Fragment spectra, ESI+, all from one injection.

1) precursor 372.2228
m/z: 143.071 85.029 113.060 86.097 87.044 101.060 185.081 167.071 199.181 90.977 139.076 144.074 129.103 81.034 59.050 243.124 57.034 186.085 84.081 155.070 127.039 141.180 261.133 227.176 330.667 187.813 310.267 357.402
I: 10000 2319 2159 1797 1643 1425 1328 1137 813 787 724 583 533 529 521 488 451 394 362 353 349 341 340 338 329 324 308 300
label: [C7H11O3+] [C4H5O2+] [C6H9O2+] - [C4H7O2+] [C5H9O2+] [C9H13O4+ (C6H21NO5 lost)] [C9H11O3+] - - [C8H11O2+] - - [C5H5O+] [C3H7O+] [C12H19O5+ (C3H15NO4 lost)] [C3H5O+] - - - - - - - - - - -
Identity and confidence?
Ion formula probably C15H34NO9+. Estimated probability 0.64. RT 98 s.
Candidates for C15H30O9 [M+NH4]+, with the chance of each: CC(O)COCC1OC(O)C(OCC(C)O)C(OCC(C)O)C1O: 0.14; none of these: 0.86

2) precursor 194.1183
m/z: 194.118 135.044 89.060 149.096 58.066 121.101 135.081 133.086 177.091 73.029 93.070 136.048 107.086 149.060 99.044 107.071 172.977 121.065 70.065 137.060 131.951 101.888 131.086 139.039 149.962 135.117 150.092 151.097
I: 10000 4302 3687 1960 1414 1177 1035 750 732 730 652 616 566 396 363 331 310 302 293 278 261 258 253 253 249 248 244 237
label: [precursor] [C8H7O2+ (C3H9N lost)] - [C10H13O+ (CH3NO lost)] [C3H8N+ (C8H8O2 lost)] [C9H13+ (C2H3NO2 lost)] [C9H11O+ (C2H5NO lost)] - [C11H13O2+ (NH3 lost)] [C3H5O2+ (C8H11N lost)] [C7H9+ (C4H7NO2 lost)] - [C8H11+ (C3H5NO2 lost)] [C9H9O2+ (C2H7N lost)] [C5H7O2+ (C6H9N lost)] - - [C8H9O+ (C3H7NO lost)] [C4H8N+ (C7H8O2 lost)] [C8H9O2+ (C3H7N lost)] - - [C10H11+ (CH5NO2 lost)] - - [C10H15+ (CHNO2 lost)] [C9H12NO+ (C2H4O lost)] -
Identity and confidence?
C11H16NO2+; most likely C11H15NO2 as [M+H]+. No structure assigned. Estimated probability 0.72. RT 98 s.

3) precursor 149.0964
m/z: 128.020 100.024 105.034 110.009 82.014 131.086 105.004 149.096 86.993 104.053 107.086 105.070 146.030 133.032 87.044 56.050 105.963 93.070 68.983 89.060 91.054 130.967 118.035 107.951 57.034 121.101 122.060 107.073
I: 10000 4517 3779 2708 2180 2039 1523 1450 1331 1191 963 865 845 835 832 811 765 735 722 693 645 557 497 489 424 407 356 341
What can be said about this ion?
Ion formula probably C10H13O+. Much of the strong signal is not assigned to this ion. RT 94 s.

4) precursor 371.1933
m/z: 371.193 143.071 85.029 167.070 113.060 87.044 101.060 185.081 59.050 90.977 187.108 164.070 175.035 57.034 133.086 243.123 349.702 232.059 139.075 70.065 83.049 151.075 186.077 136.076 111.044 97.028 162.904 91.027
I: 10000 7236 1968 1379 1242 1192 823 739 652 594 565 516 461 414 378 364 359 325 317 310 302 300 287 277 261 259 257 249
label: [precursor] [C7H11O3+] [C4H5O2+] [C9H11O3+] [C6H9O2+] [C4H7O2+] [C5H9O2+] [C9H13O4+ (C7H14N4O2 lost)] [C3H7O+] - [C8H15N2O3+ (C8H12N2O3 lost)] [C9H10NO2+] [C5H7N2O5+ (C11H20N2O lost)] [C3H5O+] [C6H13O3+] [C12H19O5+ (C4H8N4O lost)] - - [C8H11O2+] [C4H8N+] [C5H7O+] [C9H11O2+] - - - - - -
What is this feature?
Ion formula probably C16H27N4O6+. This scan alone may not settle the call. Estimated probability 0.72. RT 94 s.

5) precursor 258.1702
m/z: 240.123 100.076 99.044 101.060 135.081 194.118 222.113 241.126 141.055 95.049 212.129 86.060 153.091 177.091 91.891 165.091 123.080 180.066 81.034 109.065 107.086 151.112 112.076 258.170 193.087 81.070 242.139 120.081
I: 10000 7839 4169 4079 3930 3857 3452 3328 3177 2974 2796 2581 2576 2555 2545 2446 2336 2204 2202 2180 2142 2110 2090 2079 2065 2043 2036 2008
label: - [C5H10NO+ (C8H14O3 lost)] [C5H7O2+ (C8H17NO2 lost)] [C5H9O2+ (C8H15NO2 lost)] [C9H11O+ (C4H13NO3 lost)] [C11H16NO2+ (C2H8O2 lost)] - - [C7H9O3+ (C6H15NO lost)] [C6H7O+ (C7H17NO3 lost)] [C11H18NO3+ (C2H6O lost)] [C4H8NO+ (C9H16O3 lost)] [C9H13O2+ (C4H11NO2 lost)] [C11H13O2+ (C2H11NO2 lost)] - [C10H13O2+ (C3H11NO2 lost)] [C8H11O+ (C5H13NO3 lost)] - [C5H5O+ (C8H19NO3 lost)] [C7H9O+ (C6H15NO3 lost)] [C8H11+ (C5H13NO4 lost)] [C10H15O+ (C3H9NO3 lost)] [C6H10NO+ (C7H14O3 lost)] [precursor] - [C6H9+ (C7H15NO4 lost)] [C12H20NO4+ (CH4 lost)] [C8H10N+ (C5H14O4 lost)]
Annotation?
Ion formula probably C13H24NO4+. Estimated probability 0.63. RT 90 s.

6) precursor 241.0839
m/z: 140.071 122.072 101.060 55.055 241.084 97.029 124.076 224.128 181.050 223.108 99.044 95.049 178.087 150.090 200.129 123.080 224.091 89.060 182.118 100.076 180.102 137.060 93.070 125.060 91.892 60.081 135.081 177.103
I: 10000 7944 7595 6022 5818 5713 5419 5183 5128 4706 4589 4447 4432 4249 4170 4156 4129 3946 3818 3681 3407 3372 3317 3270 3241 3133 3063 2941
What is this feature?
By mass alone: 140.071 C7H10NO2+, 137.060 C8H9O2+, 135.081 C9H11O+, 125.060 C7H9O2+, 124.076 C7H10NO+, 122.072 C6H8N3+, 101.060 C5H9O2+, 100.076 C5H10NO+, 99.044 C5H7O2+, 97.029 C5H5O2+, 95.049 C6H7O+, 93.070 C7H9+, 89.060 C4H9O2+, 60.081 C3H10N+, 55.055 C4H7+. Formula: undetermined. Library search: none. RT 94 s.

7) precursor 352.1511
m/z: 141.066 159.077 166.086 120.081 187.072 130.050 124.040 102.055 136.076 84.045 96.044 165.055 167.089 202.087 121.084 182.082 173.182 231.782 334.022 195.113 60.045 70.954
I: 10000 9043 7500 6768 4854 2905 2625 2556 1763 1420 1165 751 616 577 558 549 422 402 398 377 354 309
label: [C6H9N2O2+] [C6H11N2O3+ (C10H11NO3 lost)] [C9H12NO2+ (C7H10N2O4 lost)] [C8H10N+] [C7H11N2O4+ (C9H11NO2 lost)] [C5H8NO3+] [C6H6NO2+] [C4H8NO2+] [C8H10NO+] [C4H6NO+] [C5H6NO+] [C9H9O3+ (C7H13N3O3 lost)] - [C12H12NO2+ (C4H10N2O4 lost)] - [C9H12NO3+ (C7H10N2O3 lost)] - - - - - -
Identity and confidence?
[M+H]+ of C16H21N3O6; a weak lead is Gly-Glu-Phe, NCC(=O)NC(CCC(=O)O)C(=O)NC(Cc1ccccc1)C(=O)O or something close to it. Class: Carboxylic acids and derivatives. Estimated probability 0.67. RT 101 s.
Candidates for C16H21N3O6 [M+H]+, with the chance of each: Gly-Glu-Phe, NCC(=O)NC(CCC(=O)O)C(=O)NC(Cc1ccccc1)C(=O)O: 0.67; Glu-Gly-Phe, NC(CCC(=O)O)C(=O)NCC(=O)NC(Cc1ccccc1)C(=O)O: 0.04; none of these: 0.29

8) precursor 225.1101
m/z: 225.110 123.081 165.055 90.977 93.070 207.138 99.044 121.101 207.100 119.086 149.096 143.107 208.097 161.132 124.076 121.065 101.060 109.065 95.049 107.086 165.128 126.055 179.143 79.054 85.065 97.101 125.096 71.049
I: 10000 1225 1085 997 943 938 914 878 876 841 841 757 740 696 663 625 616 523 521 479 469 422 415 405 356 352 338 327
label: [precursor] [C8H11O+ (C2H7NaO3 lost)] - - [C7H9+ (C3H9NaO4 lost)] - [C5H7O2+ (C5H11NaO2 lost)] [C9H13+ (CH5NaO4 lost)] [C10H16NaO3+ (H2O lost)] [C9H11+ (CH7NaO4 lost)] [C10H13O+ (H5NaO3 lost)] [C8H15O2+ (C2H3NaO2 lost)] - - - [C8H9O+ (C2H9NaO3 lost)] [C5H9O2+ (C5H9NaO2 lost)] [C7H9O+ (C3H9NaO3 lost)] [C6H7O+ (C4H11NaO3 lost)] [C8H11+ (C2H7NaO4 lost)] - - - [C6H7+ (C4H11NaO4 lost)] [C5H9O+ (C5H9NaO3 lost)] [C7H13+ (C3H5NaO4 lost)] [C8H13O+ (C2H5NaO3 lost)] [C4H7O+ (C6H11NaO3 lost)]
Best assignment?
C10H18NaO4+; most likely C10H18O4 as [M+Na]+. No structure assigned. Estimated probability 0.76. RT 100 s.

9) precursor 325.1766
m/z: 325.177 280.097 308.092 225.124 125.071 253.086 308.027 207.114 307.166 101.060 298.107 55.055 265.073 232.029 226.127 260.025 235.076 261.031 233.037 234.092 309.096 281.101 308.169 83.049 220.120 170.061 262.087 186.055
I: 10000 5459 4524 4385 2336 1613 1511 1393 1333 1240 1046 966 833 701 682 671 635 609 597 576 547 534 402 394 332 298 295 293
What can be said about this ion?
Ion formula probably C16H25N2O5+. This scan alone may not settle the call. RT 99 s.

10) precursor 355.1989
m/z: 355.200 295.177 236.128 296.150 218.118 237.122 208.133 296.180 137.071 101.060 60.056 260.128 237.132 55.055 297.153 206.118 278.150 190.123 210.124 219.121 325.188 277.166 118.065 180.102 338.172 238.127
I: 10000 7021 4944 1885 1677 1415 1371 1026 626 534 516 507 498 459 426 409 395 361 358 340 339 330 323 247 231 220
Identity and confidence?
By mass alone: 137.071 C7H9N2O+, 101.060 C5H9O2+, 55.055 C4H7+. Tentative formulas, best first: C16H27N4O5+ (score 0.33, explains 85%). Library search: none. RT 91 s.

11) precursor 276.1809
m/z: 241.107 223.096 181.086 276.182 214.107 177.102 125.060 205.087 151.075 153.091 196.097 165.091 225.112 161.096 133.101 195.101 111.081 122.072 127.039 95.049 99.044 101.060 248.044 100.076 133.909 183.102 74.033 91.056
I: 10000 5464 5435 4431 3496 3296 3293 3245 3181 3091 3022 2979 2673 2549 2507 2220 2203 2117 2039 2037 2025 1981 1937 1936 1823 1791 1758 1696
label: - - [C10H13O3+ (C3H13NO2 lost)] [precursor] [C10H16NO4+ (C3H10O lost)] - [C7H9O2+ (C6H17NO3 lost)] - [C9H11O2+ (C4H15NO3 lost)] - [C10H14NO3+ (C3H12O2 lost)] [C10H13O2+ (C3H13NO3 lost)] - [C11H13O+ (C2H13NO4 lost)] [C10H13+ (C3H13NO5 lost)] [C11H15O3+ (C2H11NO2 lost)] [C7H11O+ (C6H15NO4 lost)] - [C6H7O3+ (C7H19NO2 lost)] [C6H7O+ (C7H19NO4 lost)] [C5H7O2+ (C8H19NO3 lost)] [C5H9O2+ (C8H17NO3 lost)] - [C5H10NO+ (C8H16O4 lost)] - [C10H15O3+ (C3H11NO2 lost)] - -
Annotation?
Ion formula probably C13H26NO5+. This scan alone may not settle the call. Estimated probability 0.69. RT 90 s.

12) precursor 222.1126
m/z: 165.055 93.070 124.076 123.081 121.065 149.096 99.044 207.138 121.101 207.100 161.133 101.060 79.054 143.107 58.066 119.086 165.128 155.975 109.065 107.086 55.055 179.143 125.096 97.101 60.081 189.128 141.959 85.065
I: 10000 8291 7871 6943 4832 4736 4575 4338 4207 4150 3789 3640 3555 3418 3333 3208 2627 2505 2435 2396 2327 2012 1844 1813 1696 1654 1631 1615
label: [C9H9O3+ (C3H7N lost)] [C7H9+ (C5H7NO3 lost)] [C7H10NO+ (C5H6O2 lost)] [C8H11O+ (C4H5NO2 lost)] [C8H9O+ (C4H7NO2 lost)] [C10H13O+ (C2H3NO2 lost)] [C5H7O2+ (C7H9NO lost)] - [C9H13+ (C3H3NO3 lost)] - - [C5H9O2+ (C7H7NO lost)] [C6H7+ (C6H9NO3 lost)] - [C3H8N+ (C9H8O3 lost)] [C9H11+ (C3H5NO3 lost)] - - [C7H9O+ (C5H7NO2 lost)] [C8H11+ (C4H5NO3 lost)] [C4H7+ (C8H9NO3 lost)] - [C8H13O+ (C4H3NO2 lost)] [C7H13+ (C5H3NO3 lost)] [C3H10N+ (C9H6O3 lost)] - - [C5H9O+ (C7H7NO2 lost)]
What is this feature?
C12H16NO3+; most likely C12H15NO3 as [M+H]+. No structure assigned. Estimated probability 0.85. RT 100 s.
Candidates for C12H15NO3 [M+H]+, with the chance of each: Metaxalone, Cc1cc(C)cc(OCC2CN=C(O)O2)c1: 0.27; N-(4-methoxyphenyl)-4-oxopentanamide, COc1ccc(NC(=O)CCC(C)=O)cc1: 0.08; none of these: 0.65

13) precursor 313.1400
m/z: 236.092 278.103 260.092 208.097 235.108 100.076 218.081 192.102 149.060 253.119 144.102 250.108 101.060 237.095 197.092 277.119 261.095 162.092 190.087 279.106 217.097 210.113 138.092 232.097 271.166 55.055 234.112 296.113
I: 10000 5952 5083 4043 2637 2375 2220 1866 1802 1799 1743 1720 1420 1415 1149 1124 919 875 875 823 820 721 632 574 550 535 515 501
label: [C12H14NO4+ (C2H7NO2 lost)] [C14H16NO5+ (H2O + NH3 lost)] [C14H14NO4+ (2 H2O + NH3 lost)] [C11H14NO3+ (C3H7NO3 lost)] [C12H15N2O3+ (C2H6O3 lost)] [C5H10NO+] [C12H12NO3+ (C2H9NO3 lost)] [C11H14NO2+ (C3H7NO4 lost)] [C9H9O2+ (C5H12N2O4 lost)] [C12H17N2O4+ (C2H4O2 lost)] [C7H14NO2+ (C7H7NO4 lost)] [C13H16NO4+ (CH5NO2 lost)] [C5H9O2+] - [C9H13N2O3+ (C5H8O3 lost)] [C14H17N2O4+ (2 H2O lost)] - [C10H12NO+ (C4H9NO5 lost)] [C11H12NO2+ (C3H9NO4 lost)] - [C12H13N2O2+ (C2H8O4 lost)] [C11H16NO3+ (C3H5NO3 lost)] [C8H12NO+ (C6H9NO5 lost)] [C13H14NO3+ (CH7NO3 lost)] - [C4H7+] [C13H16NO3+ (CH5NO3 lost)] [C14H18NO6+ (NH3 lost)]
Which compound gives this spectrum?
C14H21N2O6+; most likely C14H20N2O6 as [M+H]+. No structure assigned. Estimated probability 0.83. RT 96 s.

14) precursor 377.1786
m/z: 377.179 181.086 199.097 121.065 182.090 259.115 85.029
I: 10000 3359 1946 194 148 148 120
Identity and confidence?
Tentative formulas, best first: C15H30NaO9+ (score 0.58, explains 79%). If right, neutral C15H30O9, [M+Na]+. Assuming C15H30NaO9+: fragment formulas: 259.115 C10H20NaO6+, 199.097 C10H15O4+, 181.086 C10H13O3+, 121.065 C8H9O+. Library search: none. RT 98 s.

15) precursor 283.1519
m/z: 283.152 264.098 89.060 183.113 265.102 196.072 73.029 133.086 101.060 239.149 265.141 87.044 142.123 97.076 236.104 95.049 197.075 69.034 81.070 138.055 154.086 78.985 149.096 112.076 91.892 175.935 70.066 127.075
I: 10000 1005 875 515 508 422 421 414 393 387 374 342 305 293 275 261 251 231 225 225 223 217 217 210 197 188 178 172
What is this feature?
Losses from the precursor: H2O to 265.141. By mass alone: 142.123 C8H16NO+, 133.086 C6H13O3+, 127.075 C7H11O2+, 112.076 C6H10NO+, 101.060 C5H9O2+, 97.076 C5H9N2+, 89.060 C4H9O2+, 87.044 C4H7O2+, 81.070 C6H9+, 73.029 C3H5O2+, 70.066 C4H8N+, 69.034 C4H5O+. Formula: undetermined. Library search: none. RT 96 s.

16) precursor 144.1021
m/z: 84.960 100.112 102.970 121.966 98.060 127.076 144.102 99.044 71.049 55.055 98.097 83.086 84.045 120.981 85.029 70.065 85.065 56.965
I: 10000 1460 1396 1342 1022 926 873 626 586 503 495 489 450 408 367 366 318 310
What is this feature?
Ion formula probably C7H14NO2+. Much of the strong signal is not assigned to this ion. RT 94 s.

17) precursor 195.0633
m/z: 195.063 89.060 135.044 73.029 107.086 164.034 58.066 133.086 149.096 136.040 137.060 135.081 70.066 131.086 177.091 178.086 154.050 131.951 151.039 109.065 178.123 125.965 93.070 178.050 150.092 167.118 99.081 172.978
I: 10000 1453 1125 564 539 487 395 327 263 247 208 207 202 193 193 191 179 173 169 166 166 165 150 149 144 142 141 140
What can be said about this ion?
By mass alone: 154.050 C7H8NO3+, 109.065 C7H9O+, 107.086 C8H11+, 99.081 C6H11O+, 93.070 C7H9+, 89.060 C4H9O2+, 73.029 C3H5O2+, 58.066 C3H8N+. Formula: undetermined. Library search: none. RT 91 s.

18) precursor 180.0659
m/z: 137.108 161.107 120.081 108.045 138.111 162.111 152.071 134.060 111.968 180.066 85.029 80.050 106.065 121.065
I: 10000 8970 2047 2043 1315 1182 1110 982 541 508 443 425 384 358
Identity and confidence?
Composition C9H10NO3+; not identified further. This scan alone may not settle the call. Much of the strong signal is not assigned to this ion. RT 96 s.

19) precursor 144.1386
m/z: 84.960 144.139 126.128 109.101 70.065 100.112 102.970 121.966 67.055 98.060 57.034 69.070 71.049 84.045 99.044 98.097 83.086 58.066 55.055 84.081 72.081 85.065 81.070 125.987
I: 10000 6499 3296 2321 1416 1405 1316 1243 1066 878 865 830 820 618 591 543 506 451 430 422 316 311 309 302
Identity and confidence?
C8H18NO+; most likely C8H17NO as [M+H]+. No structure assigned. RT 89 s.

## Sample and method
Organism: Homo sapiens
Acquired on: Q Exactive
Study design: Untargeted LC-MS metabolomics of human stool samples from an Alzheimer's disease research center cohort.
Material: stool
Title: U19 Stanford ADRC Samples
